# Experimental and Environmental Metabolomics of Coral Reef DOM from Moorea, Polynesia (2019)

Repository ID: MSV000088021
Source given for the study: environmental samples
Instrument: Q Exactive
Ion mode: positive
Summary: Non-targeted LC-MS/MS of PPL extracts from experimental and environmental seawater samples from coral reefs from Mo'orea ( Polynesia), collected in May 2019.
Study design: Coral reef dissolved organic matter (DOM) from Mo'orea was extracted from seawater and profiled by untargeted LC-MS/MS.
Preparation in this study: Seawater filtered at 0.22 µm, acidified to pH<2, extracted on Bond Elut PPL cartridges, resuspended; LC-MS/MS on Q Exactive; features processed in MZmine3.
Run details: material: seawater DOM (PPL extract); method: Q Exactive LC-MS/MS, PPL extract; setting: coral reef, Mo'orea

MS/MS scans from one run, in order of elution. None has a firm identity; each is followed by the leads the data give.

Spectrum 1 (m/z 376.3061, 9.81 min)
1. 83.0857		14 <C6H11+>
2. 85.1013		5 <C6H13+>
3. 89.0598		29
4. 93.0699		13 <C7H9+>
5. 95.0855		33 <C7H11+>
6. 97.0648		8 <C6H9O+>
7. 107.0855		29 <C8H11+>
8. 109.1012		23 <C8H13+>
9. 119.0856		7 <C9H11+>
10. 121.1012		24 <C9H13+>
11. 125.0961		5 <C8H13O+>
12. 133.0859		15
13. 135.1168		100 <C10H15+>
14. 149.1326		12 <C11H17+>
15. 151.0966		52 <C6H15O4+>
16. 153.1274		18 <C10H17O+>
17. 191.1794		24 <C14H23+>
18. 209.1900		6
Which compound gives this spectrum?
Ion C20H42NO5+, likely [M+NH4]+ of C20H38O5; structure open.

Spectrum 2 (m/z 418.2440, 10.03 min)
1. 101.0597		13 <C5H9O2+>
2. 111.0441		30 <C6H7O2+>
3. 129.0546		33 <C6H9O3+>
4. 147.0653		16 <C6H11O4+>
5. 161.1326		9 <C12H17+>
6. 183.1017		16 <C10H15O3+>
7. 189.1274		23 <C13H17O+>
8. 201.1121		57 <C10H17O4+>
9. 217.1225		43 <C14H17O2+>
10. 221.1536		13 <C14H21O2+>
11. 231.1381		10
12. 249.1486		56
13. 277.1436		100
14. 305.1386		10 <C17H21O5+>
15. 309.1699		15 <C17H25O5+>
16. 337.1651		15 <C18H25O6+ loss of C2H11NO2>
17. 369.1912		30 <C19H29O7+ loss of CH7NO>
18. 401.2176		16 <C20H33O8+ loss of NH3>
What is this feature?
Composition C20H36NO8+; not identified further.

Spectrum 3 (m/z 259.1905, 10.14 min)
1. 83.0492		13 <C5H7O+>
2. 101.0597		94 <C5H9O2+>
3. 111.0440		95 <C6H7O2+>
4. 129.0545		100 <C6H9O3+>
5. 147.0651		75 <C6H11O4+>
Best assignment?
Likely Mono(2-ethylhexyl) adipate, CCCCC(CC)COC(=O)CCCCC(=O)O or a close isomer (C14H26O4, [M+H]+).
Possible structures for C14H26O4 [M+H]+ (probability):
- Mono(2-ethylhexyl) adipate, CCCCC(CC)COC(=O)CCCCC(=O)O (0.20)
- Diisobutyl adipate, CC(C)COC(=O)CCCCC(=O)OCC(C)C (0.04)
- none of these (0.76)

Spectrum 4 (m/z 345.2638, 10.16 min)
1. 81.0701		32 <C6H9+>
2. 85.1013		58 <C6H13+>
3. 93.0700		29 <C7H9+>
4. 95.0856		60 <C7H11+>
5. 107.0856		22 <C8H11+>
6. 113.0961		69 <C7H13O+>
7. 121.1012		62 <C9H13+>
8. 139.1118		53 <C9H15O+>
9. 147.1169		30 <C11H15+>
10. 149.0962		28 <C10H13O+>
11. 155.1067		19 <C9H15O2+>
12. 165.1275		37 <C11H17O+>
13. 183.1380		24 <C11H19O2+>
14. 185.1174		28 <C10H17O3+>
15. 217.1436		22 <C11H21O4+>
16. 277.2164		100 <C18H29O2+ loss of CH8O3>
17. 295.2271		33 <C18H31O3+ loss of CH6O2>
18. 309.2426		54 <C19H33O3+ loss of 2 H2O>
What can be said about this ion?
Tentatively the lipid FA 18:1;O3 methyl ester (C19H36O5, [M+H]+).

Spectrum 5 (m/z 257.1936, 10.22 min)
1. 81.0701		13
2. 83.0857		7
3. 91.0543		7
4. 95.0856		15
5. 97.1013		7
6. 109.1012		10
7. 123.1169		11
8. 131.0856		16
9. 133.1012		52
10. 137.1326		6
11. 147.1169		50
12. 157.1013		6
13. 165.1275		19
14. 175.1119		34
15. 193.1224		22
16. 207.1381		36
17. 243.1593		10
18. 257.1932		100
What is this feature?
Low-mass fragments fit 137.1326 C10H17+, 123.1169 C9H15+, 109.1012 C8H13+, 97.1013 C7H13+, 95.0856 C7H11+, 83.0857 C6H11+, 81.0701 C6H9+.

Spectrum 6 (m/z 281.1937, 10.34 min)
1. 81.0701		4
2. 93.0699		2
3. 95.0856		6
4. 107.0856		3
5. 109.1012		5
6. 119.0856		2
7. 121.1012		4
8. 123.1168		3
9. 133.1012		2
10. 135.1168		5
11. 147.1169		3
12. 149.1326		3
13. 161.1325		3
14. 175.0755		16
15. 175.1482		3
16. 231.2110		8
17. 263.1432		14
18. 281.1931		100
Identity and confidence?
Low-mass fragments fit 161.1325 C12H17+, 149.1326 C11H17+, 147.1169 C11H15+, 135.1168 C10H15+, 133.1012 C10H13+, 123.1168 C9H15+, 121.1012 C9H13+, 119.0856 C9H11+, 109.1012 C8H13+, 107.0856 C8H11+, 95.0856 C7H11+, 93.0699 C7H9+, 81.0701 C6H9+.

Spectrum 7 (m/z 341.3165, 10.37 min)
1. 81.0701		30 <C6H9+>
2. 83.0857		11 <C6H11+>
3. 93.0701		17 <C7H9+>
4. 95.0856		31 <C7H11+>
5. 107.0856		18 <C8H11+>
6. 109.1013		25 <C8H13+>
7. 121.1013		23 <C9H13+>
8. 123.1169		17 <C9H15+>
9. 133.1012		12 <C10H13+>
10. 135.1169		24 <C10H15+>
11. 149.1325		11 <C11H17+>
12. 153.1275		24 <C10H17O+>
13. 233.2267		13 <C17H29+>
14. 243.2110		19
15. 261.2217		31
16. 278.2483		14 <C18H32NO+ loss of C2H9NO>
17. 279.2322		100
18. 296.2589		97 <C18H34NO2+ loss of C2H7N>
Annotation?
Tentative composition C20H41N2O2+. This ion alone may not settle the call.

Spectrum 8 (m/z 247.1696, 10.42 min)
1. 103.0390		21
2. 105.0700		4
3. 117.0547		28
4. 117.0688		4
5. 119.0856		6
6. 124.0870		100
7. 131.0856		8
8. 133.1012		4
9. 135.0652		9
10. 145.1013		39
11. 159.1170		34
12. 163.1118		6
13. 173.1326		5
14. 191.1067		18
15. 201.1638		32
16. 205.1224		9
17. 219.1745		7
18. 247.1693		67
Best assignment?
Composition C16H23O2+; not identified further.

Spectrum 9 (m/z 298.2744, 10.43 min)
1. 81.0701		38 <C6H9+>
2. 83.0857		47 <C6H11+>
3. 95.0856		44 <C7H11+>
4. 97.1013		55 <C7H13+>
5. 99.0805		25 <C6H11O+>
6. 109.1013		30 <C8H13+>
7. 111.1169		25 <C8H15+>
8. 121.1012		15 <C9H13+>
9. 123.1169		15 <C9H15+>
10. 135.1169		14 <C10H15+>
11. 147.1170		14 <C11H15+>
12. 149.1327		15 <C11H17+>
13. 161.1327		14 <C12H17+>
14. 223.1076		27
15. 238.1310		100
16. 245.2267		21 <C18H29+ loss of 2 H2O + NH3>
17. 263.2371		28 <C18H31O+ loss of H2O + NH3>
18. 266.1259		30
Annotation?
Composition C18H36NO2+; not identified further.

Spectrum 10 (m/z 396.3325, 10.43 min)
1. 83.0857		3
2. 85.1013		23 <C6H13+>
3. 87.0442		2
4. 89.0598		100 <C4H9O2+>
5. 99.1169		2
6. 107.0704		2
7. 117.0911		2
8. 133.0860		52 <C6H13O3+>
9. 141.1638		2
10. 151.0966		4
11. 177.1123		9 <C8H17O4+>
12. 185.1902		2
13. 195.1228		3
14. 229.2164		6
15. 239.1491		19 <C10H23O6+>
16. 273.2426		2
17. 335.2797		1
18. 379.3057		27 <C20H43O6+ loss of NH3>
Annotation?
[M+NH4]+ of C20H42O6; a weak lead is 2-[2-[2-[2-(2-decoxyethoxy)ethoxy]ethoxy]ethoxy]ethanol, CCCCCCCCCCOCCOCCOCCOCCOCCO or something close to it.
Possible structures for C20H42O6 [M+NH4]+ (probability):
- 2-[2-[2-[2-(2-decoxyethoxy)ethoxy]ethoxy]ethoxy]ethanol, CCCCCCCCCCOCCOCCOCCOCCOCCO (0.52)
- CCCCC(C)CCCCOCCOCCOCCOCCOCCO (0.06)
- CCCCCCC(C)CCOCCOCCOCCOCCOCCO (0.05)
- CC(C)CCCCCCCOCCOCCOCCOCCOCCO (0.04)
- CCCCCC(C)CCCOCCOCCOCCOCCOCCO (0.04)
- none of these (0.29)

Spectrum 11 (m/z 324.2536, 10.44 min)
1. 98.9843		2
2. 119.0854		2
3. 131.0857		2
4. 145.1013		8 <C11H13+>
5. 159.1171		8 <C12H15+>
6. 173.1328		2
7. 191.1067		6
8. 197.1326		5
9. 201.1639		11
10. 205.1228		4
11. 215.1431		4
12. 219.1750		3
13. 243.1381		8
14. 247.1695		100 <C16H23O2+ loss of C3H11NO>
15. 275.1642		4
16. 279.1970		20
17. 283.2094		5
18. 306.2208		2
Which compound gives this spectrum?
Ion C19H34NO3+, likely [M+NH4]+ of C19H30O3; structure open.

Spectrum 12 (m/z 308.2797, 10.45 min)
1. 83.0857		2
2. 85.1013		24 <C6H13+>
3. 89.0598		100
4. 99.1169		1
5. 107.0703		5 <C4H11O3+>
6. 133.0859		32
7. 141.1638		1
8. 151.0966		68 <C6H15O4+>
9. 229.2164		3
10. 291.2531		24 <C16H35O4+ loss of NH3>
What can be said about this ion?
[M+NH4]+ of C16H34O4; a weak lead is 2-[2-(2-decoxyethoxy)ethoxy]ethanol, CCCCCCCCCCOCCOCCOCCO or something close to it. Class: Organooxygen compounds.
Possible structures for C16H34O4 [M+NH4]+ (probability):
- 2-[2-(2-decoxyethoxy)ethoxy]ethanol, CCCCCCCCCCOCCOCCOCCO (0.56)
- 2-[2-[2-(8-methylnonoxy)ethoxy]ethoxy]ethanol, CC(C)CCCCCCCOCCOCCOCCO (0.11)
- none of these (0.33)

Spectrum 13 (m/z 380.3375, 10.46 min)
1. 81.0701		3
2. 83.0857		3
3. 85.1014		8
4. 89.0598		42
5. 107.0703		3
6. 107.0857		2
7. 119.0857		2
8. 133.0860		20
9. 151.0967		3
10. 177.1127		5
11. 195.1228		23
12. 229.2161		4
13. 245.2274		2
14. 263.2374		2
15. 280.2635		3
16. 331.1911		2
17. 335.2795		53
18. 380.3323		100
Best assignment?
Neutral losses: C2H7N to 335.2795. Low-mass fragments fit 151.0967 C6H15O4+, 133.0860 C6H13O3+, 107.0703 C4H11O3+, 89.0598 C4H9O2+, 85.1014 C6H13+, 83.0857 C6H11+, 81.0701 C6H9+. Commonly read as 133.0860 (polyethylene glycol unit), 89.0598 (polyethylene glycol unit), though other structures fit.

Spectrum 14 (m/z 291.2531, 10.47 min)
1. 81.0701		1
2. 83.0858		4
3. 85.1013		26 <C6H13+>
4. 89.0598		100
5. 95.0856		1
6. 97.1012		2
7. 107.0702		4 <C4H11O3+>
8. 133.0860		21
9. 151.0966		32 <C6H15O4+>
10. 161.0420		3
11. 175.0577		4
12. 177.0732		1
13. 189.0734		6
14. 203.0890		6
15. 217.1048		6
16. 217.1585		2
17. 231.1195		3
18. 259.1703		2
Annotation?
[M+H]+ of C16H34O4; a weak lead is 2-[2-(2-decoxyethoxy)ethoxy]ethanol, CCCCCCCCCCOCCOCCOCCO or something close to it.
Possible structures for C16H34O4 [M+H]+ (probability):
- 2-[2-(2-decoxyethoxy)ethoxy]ethanol, CCCCCCCCCCOCCOCCOCCO (0.55)
- 2-[2-[2-(8-methylnonoxy)ethoxy]ethoxy]ethanol, CC(C)CCCCCCCOCCOCCOCCO (0.07)
- 2-[2-[2-(3-methylnonoxy)ethoxy]ethoxy]ethanol, CCCCCCC(C)CCOCCOCCOCCO (0.03)
- 2-[2-[2-(7-methylnonoxy)ethoxy]ethoxy]ethanol, CCC(C)CCCCCCOCCOCCOCCO (0.03)
- none of these (0.32)

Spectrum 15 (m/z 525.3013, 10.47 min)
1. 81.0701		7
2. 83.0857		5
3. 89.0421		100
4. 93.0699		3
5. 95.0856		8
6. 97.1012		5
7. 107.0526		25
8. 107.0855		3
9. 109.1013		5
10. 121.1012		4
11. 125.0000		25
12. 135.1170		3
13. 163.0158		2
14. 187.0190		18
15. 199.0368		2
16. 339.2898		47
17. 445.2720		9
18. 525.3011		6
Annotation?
Low-mass fragments fit 95.0856 C7H11+, 81.0701 C6H9+. Tentative formulas, best first: C25H50O7PS+ 0.10.

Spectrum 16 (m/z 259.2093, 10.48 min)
1. 77.0058		8 <C2H5OS+>
2. 81.0701		5 <C6H9+>
3. 83.0857		16 <C6H11+>
4. 85.1013		6 <C6H13+>
5. 91.0213		4 <C3H7OS+>
6. 95.0856		5 <C7H11+>
7. 97.1013		13 <C7H13+>
8. 101.0598		4
9. 105.0370		4 <C4H9OS+>
10. 111.0441		4
11. 111.1170		4 <C8H15+>
12. 119.0527		4 <C5H11OS+>
13. 129.0547		4
14. 133.0683		4 <C6H13OS+>
15. 147.0654		4
16. 147.0837		4 <C7H15OS+>
17. 149.1327		5
18. 259.2091		100 <precursor>
Identity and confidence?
Ion C15H31OS+, likely [M+H]+ of C15H30OS; structure open.

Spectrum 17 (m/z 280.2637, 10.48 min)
1. 81.0701		70 <C6H9+>
2. 83.0858		41 <C6H11+>
3. 93.0700		19 <C7H9+>
4. 95.0856		75 <C7H11+>
5. 97.1013		26 <C7H13+>
6. 109.1013		49 <C8H13+>
7. 119.0857		28 <C9H11+>
8. 121.1012		24 <C9H13+>
9. 123.1170		31 <C9H15+>
10. 133.1013		28 <C10H13+>
11. 147.1169		25 <C11H15+>
12. 160.1207		20
13. 161.1325		22
14. 202.1672		26
15. 245.2265		54 <C18H29+ loss of H2O + NH3>
16. 248.1729		100
17. 263.2373		53 <C18H31O+ loss of NH3>
18. 280.2646		40 <precursor>
What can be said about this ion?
Composition C18H34NO+; not identified further.

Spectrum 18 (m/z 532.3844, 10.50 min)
1. 89.0598		100
2. 104.1073		28
3. 107.0856		18 <C8H11+>
4. 109.1013		16 <C8H13+>
5. 121.0648		52 <C8H9O+>
6. 133.0861		70
7. 133.1008		18 <C10H13+>
8. 147.0808		24 <C10H11O+>
9. 149.0962		17 <C10H13O+>
10. 165.0911		39 <C10H13O2+>
11. 177.1120		17
12. 209.1163		16
13. 233.1901		34 <C16H25O+>
14. 277.2167		44 <C18H29O2+>
15. 391.2119		19
16. 403.2314		32
17. 473.2647		20
18. 515.3604		33
What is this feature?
Composition C28H54NO8+; not identified further. Class: Benzene and substituted derivatives. This scan alone may not settle the call.

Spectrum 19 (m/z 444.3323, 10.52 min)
1. 83.0858		15 <C6H11+>
2. 89.0598		64
3. 93.0700		13 <C7H9+>
4. 101.0961		14 <C6H13O+>
5. 107.0857		9 <C8H11+>
6. 109.1015		10 <C8H13+>
7. 121.0649		64 <C8H9O+>
8. 133.0860		47
9. 147.0804		11 <C10H11O+>
10. 165.0912		49 <C10H13O2+>
11. 199.0731		60
12. 209.1168		18 <C12H17O3+>
13. 233.1904		19 <C16H25O+>
14. 277.2165		16
15. 299.1622		58
16. 315.1805		100 <C16H27O6+>
17. 399.2519		29
18. 427.3061		27 <C24H43O6+ loss of NH3>
What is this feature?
[M+NH4]+ of C24H42O6; a weak lead is CC(C)(C)CC(C)(C)c1ccc(OCCOCCOCCOCCOCCO)cc1 or something close to it. Class: Benzene and substituted derivatives.
Possible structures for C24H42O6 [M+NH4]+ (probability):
- CC(C)(C)CC(C)(C)c1ccc(OCCOCCOCCOCCOCCO)cc1 (0.35)
- none of these (0.65)

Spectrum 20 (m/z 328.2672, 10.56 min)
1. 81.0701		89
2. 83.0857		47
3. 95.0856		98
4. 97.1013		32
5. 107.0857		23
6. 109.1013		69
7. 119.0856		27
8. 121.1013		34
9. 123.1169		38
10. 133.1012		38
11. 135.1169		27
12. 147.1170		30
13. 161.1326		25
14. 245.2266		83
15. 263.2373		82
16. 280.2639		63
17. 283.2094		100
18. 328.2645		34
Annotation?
Neutral losses: C2H7N to 283.2094, CH4S to 280.2639. Tentative formulas, best first: C19H38NOS+ 0.80. Top candidate: [M+H]+ of C19H37NOS. Assuming C19H38NOS+: peaks explained: 283.2094 C17H31OS+, 280.2639 C18H34NO+, 263.2373 C18H31O+, 245.2266 C18H29+, 161.1326 C12H17+, 147.1170 C11H15+, 135.1169 C10H15+, 133.1012 C10H13+, 123.1169 C9H15+, 121.1013 C9H13+, 119.0856 C9H11+, 109.1013 C8H13+, 107.0857 C8H11+, 97.1013 C7H13+, 95.0856 C7H11+, 83.0857 C6H11+, 81.0701 C6H9+.

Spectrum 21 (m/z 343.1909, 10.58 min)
1. 81.0701		34 <C6H9+>
2. 83.0857		20 <C6H11+>
3. 95.0856		43 <C7H11+>
4. 97.1013		22 <C7H13+>
5. 105.0335		16 <C7H5O+>
6. 109.1013		29 <C8H13+>
7. 123.1168		16 <C9H15+>
8. 129.0546		50 <C6H9O3+>
9. 155.1432		21 <C10H19O+>
10. 163.0755		24 <C10H11O2+>
11. 231.1381		33 <C15H19O2+>
12. 241.1224		48 <C16H17O2+>
13. 245.2265		23
14. 263.2371		30
15. 281.2479		21
16. 298.2744		100
17. 299.2583		44
18. 311.1644		58 <C20H23O3+ loss of CH4O>
Best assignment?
Ion C21H27O4+, likely [M+H]+ of C21H26O4; structure open.

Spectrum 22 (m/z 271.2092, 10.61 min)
1. 77.0058		5 <C2H5OS+>
2. 81.0701		10 <C6H9+>
3. 83.0857		8 <C6H11+>
4. 91.0213		3 <C3H7OS+>
5. 95.0856		16 <C7H11+>
6. 97.1013		7 <C7H13+>
7. 109.1013		13 <C8H13+>
8. 111.1169		5 <C8H15+>
9. 123.1168		8 <C9H15+>
10. 133.0685		3 <C6H13OS+>
11. 133.1012		4 <C10H13+>
12. 137.1325		4 <C10H17+>
13. 147.0839		3 <C7H15OS+>
14. 151.0755		6
15. 151.1482		3 <C11H19+>
16. 211.1481		2
17. 221.2266		4 <C16H29+ loss of H2OS>
18. 271.2088		100 <precursor>
Best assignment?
Ion C16H31OS+, likely [M+H]+ of C16H30OS; structure open.

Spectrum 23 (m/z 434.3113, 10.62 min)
1. 81.0701		62 <C6H9+>
2. 93.0703		51 <C7H9+>
3. 95.0857		61 <C7H11+>
4. 105.0703		36 <C8H9+>
5. 107.0858		33 <C8H11+>
6. 109.0653		34 <C7H9O+>
7. 109.1016		83 <C8H13+>
8. 119.0860		36 <C9H11+>
9. 121.1016		42 <C9H13+>
10. 133.1018		42 <C10H13+>
11. 135.1176		35 <C10H15+>
12. 137.0961		99 <C9H13O+>
13. 145.1020		33 <C11H13+>
14. 165.0919		38 <C10H13O2+>
15. 165.1284		32 <C11H17O+>
16. 251.0067		100
17. 357.2079		48
18. 389.1135		64
Annotation?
Tentative composition C22H44NO7+. This scan alone may not settle the call.

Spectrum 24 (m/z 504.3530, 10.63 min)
1. 81.0701		23 <C6H9+>
2. 83.0493		82 <C5H7O+>
3. 93.0699		19 <C7H9+>
4. 95.0855		28 <C7H11+>
5. 101.0598		19 <C5H9O2+>
6. 107.0854		23 <C8H11+>
7. 109.1012		21 <C8H13+>
8. 113.0962		17 <C7H13O+>
9. 119.0857		19 <C9H11+>
10. 121.1012		24 <C9H13+>
11. 133.1016		21 <C10H13+>
12. 135.1167		16 <C10H15+>
13. 139.1120		18 <C9H15O+>
14. 147.1169		24 <C11H15+>
15. 165.1276		24 <C11H17O+>
16. 277.2166		100 <C18H29O2+>
17. 295.2270		100 <C18H31O3+>
18. 309.2430		68 <C19H33O3+>
What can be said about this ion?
Ion C26H50NO8+, likely [M+NH4]+ of C26H46O8; structure open.

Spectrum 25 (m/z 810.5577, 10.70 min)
1. 81.0701		5 <C6H9+>
2. 85.1016		18 <C6H13+>
3. 87.0443		26 <C4H7O2+>
4. 89.0598		100 <C4H9O2+>
5. 93.0705		5 <C7H9+>
6. 121.0651		15 <C8H9O+>
7. 131.0704		8 <C6H11O3+>
8. 133.0860		54 <C6H13O3+>
9. 135.0807		10 <C9H11O+>
10. 147.0809		17 <C10H11O+>
11. 149.0968		9 <C10H13O+>
12. 163.1124		6 <C11H15O+>
13. 165.0912		8 <C10H13O2+>
14. 175.0984		5
15. 177.1133		12 <C8H17O4+>
16. 247.2063		19 <C17H27O+>
17. 291.2332		19
18. 772.1327		5
Identity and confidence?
[M+NH4]+ of C41H76O14; a weak lead is CCCCCCCCCc1ccc(OCCOCCOCCOCCOCCOCCOCCOCCOCCOCCOCCOCCOCCO)cc1 or something close to it.
Possible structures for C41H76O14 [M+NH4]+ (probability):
- CCCCCCCCCc1ccc(OCCOCCOCCOCCOCCOCCOCCOCCOCCOCCOCCOCCOCCO)cc1 (0.23)
- CCCCCCC(C)(C)c1ccc(OCCOCCOCCOCCOCCOCCOCCOCCOCCOCCOCCOCCOCCO)cc1 (0.05)
- CCC(C)CCC(CC)c1ccc(OCCOCCOCCOCCOCCOCCOCCOCCOCCOCCOCCOCCOCCO)cc1 (0.05)
- CCCCCC(C)(CC)c1ccc(OCCOCCOCCOCCOCCOCCOCCOCCOCCOCCOCCOCCOCCO)cc1 (0.03)
- none of these (0.64)
